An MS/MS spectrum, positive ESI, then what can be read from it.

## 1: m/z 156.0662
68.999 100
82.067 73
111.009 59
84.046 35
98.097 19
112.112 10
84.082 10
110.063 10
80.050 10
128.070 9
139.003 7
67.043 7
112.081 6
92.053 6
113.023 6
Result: Composition C7H10NO3+; not identified further. Possibly formed in the source. Much of the strong signal is not assigned to this ion. Retention time: 0.4 min.

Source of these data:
Species: Ceratotherium simum simum
Instrument: maXis
Study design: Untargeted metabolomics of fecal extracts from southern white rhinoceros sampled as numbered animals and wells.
Sample metadata: extract: methanol; method: C18 RP-UHPLC, positive mode, Bruker maXis Impact; material: feces
Title: SD Zoo - TheWilds - Maxis
Keywords: Rhino, fecal
